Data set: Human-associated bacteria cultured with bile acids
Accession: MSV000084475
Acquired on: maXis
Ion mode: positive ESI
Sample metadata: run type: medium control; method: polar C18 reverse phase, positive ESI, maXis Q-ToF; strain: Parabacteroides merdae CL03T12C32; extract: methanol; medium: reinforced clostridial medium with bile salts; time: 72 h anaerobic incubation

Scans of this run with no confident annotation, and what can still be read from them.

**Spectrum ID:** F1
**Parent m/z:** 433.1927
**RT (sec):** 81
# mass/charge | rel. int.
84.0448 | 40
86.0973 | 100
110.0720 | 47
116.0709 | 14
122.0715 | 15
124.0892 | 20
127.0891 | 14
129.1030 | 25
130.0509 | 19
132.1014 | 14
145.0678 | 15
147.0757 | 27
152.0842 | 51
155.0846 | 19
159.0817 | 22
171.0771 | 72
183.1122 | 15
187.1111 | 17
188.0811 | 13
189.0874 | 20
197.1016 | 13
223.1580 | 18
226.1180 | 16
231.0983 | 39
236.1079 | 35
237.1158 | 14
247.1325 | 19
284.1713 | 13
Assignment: Low-mass fragments fit 155.0846 C12H11+, 147.0757 C5H11N2O3+, 129.1030 C6H13N2O+, 116.0709 C5H10NO2+, 86.0973 C5H12N+, 84.0448 C4H6NO+. No formula scored well. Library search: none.

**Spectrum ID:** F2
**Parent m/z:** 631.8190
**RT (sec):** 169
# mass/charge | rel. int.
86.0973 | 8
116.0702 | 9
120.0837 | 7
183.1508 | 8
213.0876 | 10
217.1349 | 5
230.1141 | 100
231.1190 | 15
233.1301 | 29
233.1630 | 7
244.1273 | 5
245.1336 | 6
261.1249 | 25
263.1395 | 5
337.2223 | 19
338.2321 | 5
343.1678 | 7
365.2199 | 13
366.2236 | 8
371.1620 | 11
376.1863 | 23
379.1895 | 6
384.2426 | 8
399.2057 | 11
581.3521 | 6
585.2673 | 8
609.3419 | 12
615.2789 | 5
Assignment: Low-mass fragments fit 116.0702 C5H10NO2+, 86.0973 C5H12N+. No formula scored well. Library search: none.

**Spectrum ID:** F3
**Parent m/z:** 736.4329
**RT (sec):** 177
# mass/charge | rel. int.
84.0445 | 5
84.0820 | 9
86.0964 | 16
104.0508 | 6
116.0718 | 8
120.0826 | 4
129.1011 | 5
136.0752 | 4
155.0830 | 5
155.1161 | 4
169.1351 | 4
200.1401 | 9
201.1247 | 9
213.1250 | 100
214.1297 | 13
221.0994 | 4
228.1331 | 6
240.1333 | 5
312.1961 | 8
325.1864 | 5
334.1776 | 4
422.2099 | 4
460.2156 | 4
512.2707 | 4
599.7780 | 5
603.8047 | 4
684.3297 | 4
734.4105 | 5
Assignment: Low-mass fragments fit 86.0964 C5H12N+, 84.0445 C4H6NO+. No formula scored well. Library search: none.

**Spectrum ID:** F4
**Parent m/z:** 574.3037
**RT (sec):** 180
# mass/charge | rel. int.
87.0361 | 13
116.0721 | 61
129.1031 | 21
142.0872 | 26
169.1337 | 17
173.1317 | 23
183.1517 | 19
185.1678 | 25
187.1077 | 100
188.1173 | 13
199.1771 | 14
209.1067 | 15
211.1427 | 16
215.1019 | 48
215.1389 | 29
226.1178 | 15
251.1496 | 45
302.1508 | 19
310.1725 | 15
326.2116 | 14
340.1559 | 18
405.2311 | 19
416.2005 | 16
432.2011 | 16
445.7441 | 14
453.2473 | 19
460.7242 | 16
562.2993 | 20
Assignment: Low-mass fragments fit 173.1317 C13H17+, 129.1031 C6H13N2O+. No formula scored well. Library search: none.

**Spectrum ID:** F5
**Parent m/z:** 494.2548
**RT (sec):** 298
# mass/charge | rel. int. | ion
82.9470 | 6 | 
187.1459 | 5 | 
206.9359 | 5 | 
220.9367 | 6 | 
395.2434 | 6 | 
411.2354 | 24 | 
413.2336 | 8 | C25H33O5+ (C4H3NO lost)
414.8962 | 6 | 
419.7171 | 8 | 
420.7216 | 7 | 
428.9820 | 6 | 
429.2398 | 21 | 
430.2336 | 23 | C25H34O6+•
431.2722 | 12 | 
436.2624 | 7 | 
443.2124 | 6 | 
447.2395 | 80 | C28H33NO4+•
448.2445 | 20 | 
449.2848 | 5 | 
450.2356 | 8 | 
453.2603 | 16 | 
456.2717 | 7 | 
459.8560 | 5 | 
465.2523 | 100 | C28H35NO5+•
466.2532 | 20 | 
467.2661 | 6 | 
468.2735 | 7 | 
483.2712 | 11 | 
Assignment: Ion formula probably C29H36NO6+.

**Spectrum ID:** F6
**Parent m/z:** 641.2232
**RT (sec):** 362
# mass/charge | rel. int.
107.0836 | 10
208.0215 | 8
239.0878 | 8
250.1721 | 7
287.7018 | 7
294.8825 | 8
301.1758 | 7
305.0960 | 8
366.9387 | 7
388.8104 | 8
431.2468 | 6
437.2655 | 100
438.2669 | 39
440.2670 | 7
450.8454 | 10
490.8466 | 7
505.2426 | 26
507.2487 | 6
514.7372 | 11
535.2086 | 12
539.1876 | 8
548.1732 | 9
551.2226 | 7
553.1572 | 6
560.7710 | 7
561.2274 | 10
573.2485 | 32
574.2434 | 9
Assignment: Ranked ion formulas (unconfirmed): C28H44NaO11P2+ (score 0.09, explains 76%). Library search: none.

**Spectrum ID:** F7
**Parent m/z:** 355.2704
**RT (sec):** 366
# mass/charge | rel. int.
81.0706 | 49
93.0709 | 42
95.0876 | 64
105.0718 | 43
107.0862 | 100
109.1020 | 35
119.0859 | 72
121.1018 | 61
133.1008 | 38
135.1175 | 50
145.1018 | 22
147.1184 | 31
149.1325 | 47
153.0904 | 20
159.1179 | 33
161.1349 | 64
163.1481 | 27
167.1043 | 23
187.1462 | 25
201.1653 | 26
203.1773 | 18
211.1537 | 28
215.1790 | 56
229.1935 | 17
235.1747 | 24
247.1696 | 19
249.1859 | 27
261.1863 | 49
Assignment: Low-mass fragments fit 163.1481 C12H19+, 149.1325 C11H17+, 145.1018 C11H13+, 135.1175 C10H15+, 133.1008 C10H13+, 121.1018 C9H13+, 119.0859 C9H11+, 109.1020 C8H13+, 107.0862 C8H11+, 81.0706 C6H9+. No formula scored well. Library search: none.

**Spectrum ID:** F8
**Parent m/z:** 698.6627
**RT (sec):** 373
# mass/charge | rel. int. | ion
90.9772 | 8 | 
158.9675 | 5 | 
163.8601 | 6 | 
174.9521 | 5 | 
200.9541 | 12 | 
213.0128 | 5 | 
218.9203 | 6 | 
218.9806 | 6 | 
224.9358 | 6 | 
226.9515 | 21 | 
273.0121 | 5 | 
284.8752 | 7 | 
297.1661 | 8 | 
299.0294 | 5 | 
301.1050 | 7 | 
310.9294 | 6 | 
360.3254 | 100 | C24H42NO+
361.3265 | 30 | 
364.2249 | 9 | 
364.3368 | 5 | 
384.9213 | 5 | 
438.1306 | 7 | 
471.3029 | 5 | 
486.8489 | 7 | 
489.7620 | 5 | 
563.2344 | 6 | 
576.0308 | 5 | 
611.1614 | 6 | 
Assignment: Ion formula probably C43H88NO5+. This scan alone may not settle the call.

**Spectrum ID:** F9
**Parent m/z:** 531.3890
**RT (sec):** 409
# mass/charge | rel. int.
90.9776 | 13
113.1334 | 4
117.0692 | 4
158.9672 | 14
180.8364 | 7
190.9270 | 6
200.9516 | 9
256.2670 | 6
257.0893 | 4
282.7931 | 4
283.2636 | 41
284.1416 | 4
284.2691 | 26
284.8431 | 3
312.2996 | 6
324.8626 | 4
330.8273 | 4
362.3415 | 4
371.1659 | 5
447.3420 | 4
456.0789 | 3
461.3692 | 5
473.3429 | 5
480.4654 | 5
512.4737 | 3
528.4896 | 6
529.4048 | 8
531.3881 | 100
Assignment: Low-mass fragments fit 117.0692 C9H9+, 113.1334 C8H17+. No formula scored well. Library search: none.
